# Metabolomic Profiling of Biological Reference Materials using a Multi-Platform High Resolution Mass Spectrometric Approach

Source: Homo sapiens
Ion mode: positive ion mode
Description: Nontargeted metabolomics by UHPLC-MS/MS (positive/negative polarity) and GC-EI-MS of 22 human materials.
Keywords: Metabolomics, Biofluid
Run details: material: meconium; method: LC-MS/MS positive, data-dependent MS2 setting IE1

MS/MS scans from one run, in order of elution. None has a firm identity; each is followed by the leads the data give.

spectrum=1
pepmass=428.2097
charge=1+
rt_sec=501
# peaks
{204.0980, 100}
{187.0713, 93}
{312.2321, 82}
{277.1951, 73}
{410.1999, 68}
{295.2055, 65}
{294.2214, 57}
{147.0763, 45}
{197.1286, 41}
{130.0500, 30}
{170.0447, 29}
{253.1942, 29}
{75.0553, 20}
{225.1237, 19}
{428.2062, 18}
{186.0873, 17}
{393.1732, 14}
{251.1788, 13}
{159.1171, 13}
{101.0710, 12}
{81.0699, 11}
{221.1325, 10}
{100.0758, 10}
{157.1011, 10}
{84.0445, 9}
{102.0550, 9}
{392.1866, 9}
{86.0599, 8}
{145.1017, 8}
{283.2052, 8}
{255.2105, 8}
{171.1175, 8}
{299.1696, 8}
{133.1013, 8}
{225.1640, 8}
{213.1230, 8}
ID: Mass differences fit H2O to 410.1999, H2O + NH3 to 393.1732. Low-mass fragments fit 170.0447 C7H8NO4+, 159.1171 C12H15+, 157.1011 C12H13+, 147.0763 C5H11N2O3+, 145.1017 C11H13+, 133.1013 C10H13+, 130.0500 C5H8NO3+, 102.0550 C4H8NO2+, 101.0710 C4H9N2O+, 100.0758 C5H10NO+, 86.0599 C4H8NO+, 84.0445 C4H6NO+, 81.0699 C6H9+, 75.0553 C2H7N2O+.

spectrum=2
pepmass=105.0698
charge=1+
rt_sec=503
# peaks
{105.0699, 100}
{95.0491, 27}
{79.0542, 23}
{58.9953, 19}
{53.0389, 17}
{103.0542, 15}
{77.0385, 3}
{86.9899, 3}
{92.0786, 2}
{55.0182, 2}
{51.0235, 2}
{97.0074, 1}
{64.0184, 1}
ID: Ion formula C8H9+; adduct and structure open.

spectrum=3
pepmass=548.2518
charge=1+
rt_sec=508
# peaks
{530.2402, 100} <C25H40NO9S+ (H2O lost)>
{512.2307, 100} <C25H38NO8S+ (2 H2O lost)>
{494.2188, 78} <C22H38O10S+•>
{122.0270, 53} <C3H8NO2S+>
{109.0650, 52} <C7H9O+>
{548.2506, 38} <C25H42NO10S+ precursor>
{476.2080, 34} <C22H36O9S+•>
{355.1900, 31} <C22H27O4+>
{373.2001, 28} <C22H29O5+>
{93.0699, 28} <C7H9+>
{119.0855, 27} <C9H11+>
{135.0804, 27} <C9H11O+>
{132.0117, 24} <C4H6NO2S+>
{105.0699, 23} <C8H9+>
{88.0393, 22} <C3H6NO2+>
{200.0735, 22} <C9H14NO2S+>
{147.0805, 22} <C10H11O+>
{145.1011, 20} <C11H13+>
{95.0857, 20} <C7H11+>
{91.0544, 19} <C7H7+>
{117.0698, 18} <C9H9+>
{167.0701, 18} <C9H11O3+>
{129.0700, 18} <C10H9+>
{70.0651, 18} <C4H8N+>
{121.0648, 17} <C8H9O+>
{131.0853, 17} <C10H11+>
{123.0807, 17} <C8H11O+>
{337.1798, 17} <C22H25O3+>
{391.2101, 17} <C22H31O6+>
{151.0756, 17} <C9H11O2+>
{107.0493, 17} <C7H7O+>
{165.0910, 16} <C10H13O2+>
{95.0491, 16} <C6H7O+>
{185.0961, 16} <C13H13O+>
{160.0424, 15} <C6H10NO2S+>
{191.1071, 15} <C12H15O2+>
ID: Likely formula C25H41NO10S ([M+H]+, ion C25H42NO10S+).

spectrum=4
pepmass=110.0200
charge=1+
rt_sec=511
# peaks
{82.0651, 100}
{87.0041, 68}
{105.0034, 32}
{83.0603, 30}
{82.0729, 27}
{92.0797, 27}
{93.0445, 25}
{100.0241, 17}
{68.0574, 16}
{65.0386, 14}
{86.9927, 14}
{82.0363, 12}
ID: Likely magnesium adduct ion: MgC2H4N3O+. A better scan would help confirm this.

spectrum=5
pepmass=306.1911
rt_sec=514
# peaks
{167.1067, 100} <C10H15O2+>
{149.0962, 45} <C10H13O+>
{107.0851, 24} <C8H11+>
{122.0267, 23}
{121.1010, 19} <C9H13+>
{185.1170, 18} <C10H17O3+>
{88.0393, 14} <C3H6NO2+>
{149.1324, 13} <C11H17+>
{126.0219, 13}
{177.1275, 12} <C12H17O+>
{288.1259, 10}
{289.1114, 10}
{270.1706, 10} <C14H24NO4+ (2 H2O lost)>
{93.0698, 10} <C7H9+>
{81.0700, 9} <C6H9+>
{117.0696, 9} <C9H9+>
{247.1080, 8}
{163.0753, 7} <C10H11O2+>
{195.1377, 7} <C12H19O2+>
{181.1221, 6} <C11H17O2+>
{260.0940, 6}
{69.0703, 6} <C5H9+>
{105.0701, 6} <C8H9+>
{123.0805, 5} <C8H11O+>
{218.0830, 5}
{120.0120, 5}
{260.7890, 5}
{129.1021, 5}
{76.0392, 4} <C2H6NO2+>
{71.0494, 4}
ID: Ion formula probably C14H28NO6+. Another ion of the same compound would help confirm this.

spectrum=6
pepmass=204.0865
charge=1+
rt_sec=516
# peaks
{126.0549, 100} <C6H8NO2+ (C2H6O3 lost)>
{144.0478, 97}
{138.0551, 89} <C7H8NO2+ (CH6O3 lost)>
{144.0653, 64} <C6H10NO3+ (C2H4O2 lost)>
{84.0443, 48} <C4H6NO+>
{162.0583, 44}
{60.0446, 32} <C2H6NO+>
{186.0759, 24} <C8H12NO4+ (H2O lost)>
{204.0843, 22} <C8H14NO5+ precursor>
{168.0636, 20}
{168.0502, 19}
{69.0334, 18} <C4H5O+>
{98.0599, 17} <C5H8NO+>
{127.0211, 11}
{96.0444, 11} <C5H6NO+>
{85.0284, 9} <C4H5O2+>
{97.0283, 9} <C5H5O2+>
{186.0592, 8}
{99.0264, 8}
{114.0548, 7} <C5H8NO2+ (C3H6O3 lost)>
{144.1017, 6}
{127.0393, 6} <C6H7O3+ (C2H7NO2 lost)>
{176.1054, 6}
{139.9824, 4}
{162.0904, 4}
{102.0548, 3}
{60.0807, 3}
{70.0449, 3}
ID: Likely N-acetylglucosamine, CC(=O)NC1C(O)OC(CO)C(O)C1O or a close isomer (C8H15NO6, [M+H-H2O]+). Class: Organooxygen compounds.
Structure candidates for C8H15NO6 [M+H-H2O]+, most likely first: N-acetylglucosamine, CC(=O)NC1C(O)OC(CO)C(O)C1O, p=25%; N-Acetyl-D-Mannosamine, CC(=O)NC(C=O)C(O)C(O)C(O)CO, p=5%; none of these, p=70%

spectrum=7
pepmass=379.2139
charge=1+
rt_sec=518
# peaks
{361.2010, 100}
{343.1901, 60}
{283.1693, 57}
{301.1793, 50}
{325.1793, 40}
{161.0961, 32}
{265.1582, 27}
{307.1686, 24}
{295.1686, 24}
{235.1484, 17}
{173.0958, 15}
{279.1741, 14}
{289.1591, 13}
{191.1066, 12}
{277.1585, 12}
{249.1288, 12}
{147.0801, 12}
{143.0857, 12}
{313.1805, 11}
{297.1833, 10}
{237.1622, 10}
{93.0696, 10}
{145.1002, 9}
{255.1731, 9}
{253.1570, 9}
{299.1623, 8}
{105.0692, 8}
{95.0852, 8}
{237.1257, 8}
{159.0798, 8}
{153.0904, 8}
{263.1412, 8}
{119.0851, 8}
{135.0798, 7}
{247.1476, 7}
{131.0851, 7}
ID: Low-mass fragments fit 143.0857 C11H11+, 131.0851 C10H11+, 119.0851 C9H11+, 95.0852 C7H11+, 93.0696 C7H9+.

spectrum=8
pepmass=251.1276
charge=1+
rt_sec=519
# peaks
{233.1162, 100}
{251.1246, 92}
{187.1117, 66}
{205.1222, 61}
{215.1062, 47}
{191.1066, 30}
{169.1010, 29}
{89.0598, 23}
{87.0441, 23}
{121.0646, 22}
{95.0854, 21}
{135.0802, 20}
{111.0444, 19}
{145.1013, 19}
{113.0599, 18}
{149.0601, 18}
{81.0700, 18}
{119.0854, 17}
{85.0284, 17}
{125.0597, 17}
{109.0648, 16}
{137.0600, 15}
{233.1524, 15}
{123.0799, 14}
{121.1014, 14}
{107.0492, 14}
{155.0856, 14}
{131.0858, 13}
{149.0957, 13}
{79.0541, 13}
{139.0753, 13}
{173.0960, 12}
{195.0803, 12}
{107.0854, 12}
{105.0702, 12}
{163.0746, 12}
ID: Mass differences fit H2O to 233.1162, 2 H2O to 215.1062, CH2O2 to 205.1222, CH2O2 + H2O to 187.1117. Low-mass fragments fit 149.0957 C10H13O+, 145.1013 C11H13+, 137.0600 C8H9O2+, 135.0802 C9H11O+, 131.0858 C10H11+, 125.0597 C7H9O2+, 121.1014 C9H13+, 121.0646 C8H9O+, 119.0854 C9H11+, 113.0599 C6H9O2+, 111.0444 C6H7O2+, 109.0648 C7H9O+, 107.0854 C8H11+, 107.0492 C7H7O+, 105.0702 C8H9+, 95.0854 C7H11+, 89.0598 C4H9O2+, 87.0441 C4H7O2+, 85.0284 C4H5O2+, 81.0700 C6H9+, 79.0541 C6H7+. Often a marker: 89.0598 (polyethylene glycol unit); isomers are possible.

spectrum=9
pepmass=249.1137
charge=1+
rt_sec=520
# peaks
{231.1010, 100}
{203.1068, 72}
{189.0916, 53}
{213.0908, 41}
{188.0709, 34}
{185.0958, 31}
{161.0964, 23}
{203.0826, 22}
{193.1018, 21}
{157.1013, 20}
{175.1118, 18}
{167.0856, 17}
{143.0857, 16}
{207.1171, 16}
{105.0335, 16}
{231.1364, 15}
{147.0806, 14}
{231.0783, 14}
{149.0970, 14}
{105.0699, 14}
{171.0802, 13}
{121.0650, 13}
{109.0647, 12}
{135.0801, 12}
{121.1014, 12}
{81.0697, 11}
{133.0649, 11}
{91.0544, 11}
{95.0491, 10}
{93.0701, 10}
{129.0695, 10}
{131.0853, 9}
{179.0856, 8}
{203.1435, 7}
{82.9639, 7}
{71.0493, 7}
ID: Mass differences fit C2H4O2 to 189.0916. Low-mass fragments fit 157.1013 C12H13+, 143.0857 C11H11+, 135.0801 C9H11O+, 131.0853 C10H11+, 129.0695 C10H9+, 121.1014 C9H13+, 121.0650 C8H9O+, 109.0647 C7H9O+, 105.0699 C8H9+, 95.0491 C6H7O+, 93.0701 C7H9+, 91.0544 C7H7+, 81.0697 C6H9+, 71.0493 C4H7O+.

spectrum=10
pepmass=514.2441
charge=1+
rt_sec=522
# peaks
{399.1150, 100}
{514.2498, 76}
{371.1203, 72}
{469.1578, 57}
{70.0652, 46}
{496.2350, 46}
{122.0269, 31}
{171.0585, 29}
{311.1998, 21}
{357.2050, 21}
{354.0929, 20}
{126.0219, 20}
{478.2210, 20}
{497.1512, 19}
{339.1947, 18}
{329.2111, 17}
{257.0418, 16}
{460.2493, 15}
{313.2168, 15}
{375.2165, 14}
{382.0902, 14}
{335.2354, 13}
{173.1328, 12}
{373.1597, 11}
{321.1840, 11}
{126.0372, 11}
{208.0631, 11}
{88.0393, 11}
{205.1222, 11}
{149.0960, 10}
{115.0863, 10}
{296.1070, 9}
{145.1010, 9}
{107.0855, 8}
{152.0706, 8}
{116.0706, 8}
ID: Mass differences fit H2O to 496.2350. Low-mass fragments fit 173.1328 C13H17+, 152.0706 C8H10NO2+, 149.0960 C10H13O+, 145.1010 C11H13+, 116.0706 C5H10NO2+, 115.0863 C5H11N2O+, 107.0855 C8H11+, 88.0393 C3H6NO2+, 70.0652 C4H8N+. Often a marker: 70.0652 (proline immonium); isomers are possible.

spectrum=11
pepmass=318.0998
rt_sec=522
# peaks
{318.1005, 100} <C13H20NO6S+ precursor>
{179.0701, 39} <C10H11O3+>
{300.0971, 37}
{151.0755, 21} <C9H11O2+>
{258.0836, 12}
{197.0809, 12} <C10H13O4+>
{85.0284, 12} <C4H5O2+>
{214.1077, 12} <C10H16NO4+>
{135.0803, 12} <C9H11O+>
{301.0737, 12} <C13H17O6S+ (NH3 lost)>
{282.0864, 11}
{133.0647, 11} <C9H9O+>
{178.0860, 10} <C10H12NO2+>
{122.0268, 9} <C3H8NO2S+>
{130.0653, 9} <C9H8N+>
{88.0392, 9} <C3H6NO2+>
{254.0849, 8} <C12H16NO3S+ (CH2O2 + H2O lost)>
{105.0698, 8} <C8H9+>
{237.0660, 8}
{211.0421, 8} <C10H11O3S+>
{213.0587, 7} <C10H13O3S+>
{272.0942, 7} <C12H18NO4S+ (CH2O2 lost)>
{161.0593, 6} <C10H9O2+>
{183.0480, 6} <C9H11O2S+>
{119.0492, 6} <C8H7O+>
{216.0326, 5} <C8H10NO4S+>
{137.0596, 5} <C8H9O2+>
{150.0909, 5} <C9H12NO+>
{196.0962, 4} <C10H14NO3+>
{259.1074, 3}
{167.0439, 3}
{113.0230, 3} <C5H5O3+>
{155.0453, 3}
{117.0697, 3} <C9H9+>
{126.0218, 3} <C2H8NO3S+>
{79.0542, 3} <C6H7+>
ID: Likely formula C13H19NO6S ([M+H]+, ion C13H20NO6S+). Class: Carboxylic acids and derivatives.

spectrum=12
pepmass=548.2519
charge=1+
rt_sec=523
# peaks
{530.2410, 100} <C25H40NO9S+ (H2O lost)>
{512.2310, 99} <C25H38NO8S+ (2 H2O lost)>
{494.2211, 81} <C25H36NO7S+ (3 H2O lost)>
{122.0271, 57} <C3H8NO2S+>
{548.2546, 44} <C25H42NO10S+ precursor>
{109.0648, 42} <C7H9O+>
{476.2067, 38} <C22H36O9S+•>
{132.0115, 36} <C4H6NO2S+>
{135.0804, 33} <C9H11O+>
{355.1898, 33} <C22H27O4+>
{373.2003, 29} <C22H29O5+>
{131.0856, 29} <C10H11+>
{93.0698, 28} <C7H9+>
{121.0648, 28} <C8H9O+>
{147.0805, 27} <C10H11O+>
{95.0491, 26} <C6H7O+>
{119.0856, 26} <C9H11+>
{123.0803, 25} <C8H11O+>
{117.0698, 25} <C9H9+>
{151.0754, 24} <C9H11O2+>
{161.0961, 23} <C11H13O+>
{157.1012, 22} <C12H13+>
{88.0396, 22} <C3H6NO2+>
{79.0541, 22} <C6H7+>
{107.0856, 22} <C8H11+>
{91.0543, 22} <C7H7+>
{81.0699, 21} <C6H9+>
{81.0335, 21} <C5H5O+>
{129.0699, 20} <C10H9+>
{145.1012, 20} <C11H13+>
{97.0646, 19} <C6H9O+>
{105.0699, 19} <C8H9+>
{187.1116, 18} <C13H15O+>
{337.1781, 18}
{133.0648, 18} <C9H9O+>
{107.0491, 18} <C7H7O+>
ID: Likely formula C25H41NO10S ([M+H]+, ion C25H42NO10S+).

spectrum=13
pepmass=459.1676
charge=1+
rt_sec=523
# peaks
{361.2005, 100} <C21H29O5+ (H2O4S lost)>
{283.1693, 39} <C19H23O2+>
{343.1905, 26}
{265.1587, 16} <C19H21O+>
{325.1798, 16}
{161.0960, 13} <C11H13O+>
{307.1703, 8}
{86.0963, 7}
{295.1696, 6} <C20H23O2+>
{349.2004, 6} <C20H29O5+>
{379.2116, 6} <C21H31O6+ (SO3 lost)>
{301.1801, 5} <C19H25O3+>
{135.0803, 4}
{121.0648, 4}
{281.1530, 3}
{229.1541, 3}
{313.1804, 3}
{119.0859, 3}
{93.0699, 3}
{237.1266, 3}
{331.1902, 3}
{253.1573, 3}
{237.1637, 3}
{105.0698, 3}
{147.0808, 3}
{159.0801, 2}
{143.0858, 2}
{247.1484, 2}
{133.1011, 2}
{271.1701, 2}
{279.1736, 2}
{123.0805, 2}
{195.1167, 2}
{67.0545, 2}
{70.0652, 2}
{299.1662, 2}
ID: Likely formula C21H30O9S ([M+H]+, ion C21H31O9S+). Class: Steroids and steroid derivatives.

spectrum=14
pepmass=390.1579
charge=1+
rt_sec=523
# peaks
{390.1599, 100} <C17H28NO7S+ precursor>
{233.1173, 97} <C14H17O3+>
{215.1067, 85} <C14H15O2+>
{246.0790, 71} <C10H16NO4S+>
{373.1105, 64}
{251.1271, 53} <C14H19O4+>
{233.1528, 51} <C15H21O2+>
{148.0040, 43}
{122.0269, 43} <C3H8NO2S+>
{251.1642, 37} <C15H23O3+>
{372.1443, 32}
{372.1864, 29}
{85.0284, 27} <C4H5O2+>
{265.1040, 25}
{354.1375, 25} <C17H24NO5S+ (2 H2O lost)>
{119.0857, 23} <C9H11+>
{88.0394, 20} <C3H6NO2+>
{191.1059, 20} <C12H15O2+>
{169.1015, 20} <C13H13+>
{107.0854, 19} <C8H11+>
{93.0699, 19} <C7H9+>
{133.1012, 19} <C10H13+>
{193.1227, 19} <C12H17O2+>
{187.1113, 18} <C13H15O+>
{354.1734, 18}
{109.0652, 18} <C7H9O+>
{372.1061, 17}
{188.0739, 16} <C8H14NO2S+>
{70.0651, 16} <C4H8N+>
{60.0809, 16} <C3H10N+>
{205.1223, 16} <C13H17O2+>
{146.0270, 15} <C5H8NO2S+>
{81.0699, 15} <C6H9+>
{344.1242, 15}
{169.1225, 15} <C10H17O2+>
{95.0490, 14} <C6H7O+>
ID: Ion formula probably C17H28NO7S+.

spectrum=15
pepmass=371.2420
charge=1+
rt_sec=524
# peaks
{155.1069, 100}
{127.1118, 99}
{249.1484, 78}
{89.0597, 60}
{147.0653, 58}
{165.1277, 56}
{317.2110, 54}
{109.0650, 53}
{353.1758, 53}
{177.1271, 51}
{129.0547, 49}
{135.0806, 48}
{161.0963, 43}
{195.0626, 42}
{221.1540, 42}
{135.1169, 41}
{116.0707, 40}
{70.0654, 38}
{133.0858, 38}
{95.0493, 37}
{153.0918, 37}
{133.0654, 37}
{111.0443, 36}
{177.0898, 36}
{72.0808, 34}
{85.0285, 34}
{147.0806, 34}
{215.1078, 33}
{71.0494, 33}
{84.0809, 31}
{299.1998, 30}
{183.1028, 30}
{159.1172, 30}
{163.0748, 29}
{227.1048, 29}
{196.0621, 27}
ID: Mass differences fit 3 H2O to 317.2110. Low-mass fragments fit 165.1277 C11H17O+, 159.1172 C12H15+, 155.1069 C9H15O2+, 147.0653 C6H11O4+, 135.1169 C10H15+, 135.0806 C9H11O+, 133.0858 C6H13O3+, 129.0547 C6H9O3+, 127.1118 C8H15O+, 116.0707 C5H10NO2+, 111.0443 C6H7O2+, 109.0650 C7H9O+, 95.0493 C6H7O+, 89.0597 C4H9O2+, 85.0285 C4H5O2+, 84.0809 C5H10N+, 72.0808 C4H10N+, 71.0494 C4H7O+, 70.0654 C4H8N+. Often a marker: 133.0858 (polyethylene glycol unit), 89.0597 (polyethylene glycol unit), 84.0809 (lysine or pipecolate immonium); isomers are possible.

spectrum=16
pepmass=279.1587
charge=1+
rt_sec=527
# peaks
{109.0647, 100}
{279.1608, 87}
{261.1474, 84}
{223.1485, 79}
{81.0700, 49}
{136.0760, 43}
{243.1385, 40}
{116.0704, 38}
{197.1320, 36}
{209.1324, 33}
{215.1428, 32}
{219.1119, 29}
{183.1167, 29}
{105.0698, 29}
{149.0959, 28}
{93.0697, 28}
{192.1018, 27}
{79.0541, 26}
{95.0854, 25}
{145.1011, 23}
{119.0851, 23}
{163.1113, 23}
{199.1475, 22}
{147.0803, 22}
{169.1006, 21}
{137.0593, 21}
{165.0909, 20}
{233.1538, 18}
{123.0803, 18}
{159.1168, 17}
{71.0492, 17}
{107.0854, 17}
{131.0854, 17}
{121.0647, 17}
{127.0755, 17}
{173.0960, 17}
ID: Mass differences fit H2O to 261.1474, 2 H2O to 243.1385, CH2O2 to 233.1538, CH2O2 + H2O to 215.1428. Low-mass fragments fit 159.1168 C12H15+, 149.0959 C10H13O+, 145.1011 C11H13+, 131.0854 C10H11+, 127.0755 C7H11O2+, 123.0803 C8H11O+, 121.0647 C8H9O+, 119.0851 C9H11+, 116.0704 C5H10NO2+, 109.0647 C7H9O+, 107.0854 C8H11+, 105.0698 C8H9+, 95.0854 C7H11+, 93.0697 C7H9+, 81.0700 C6H9+, 79.0541 C6H7+, 71.0492 C4H7O+.
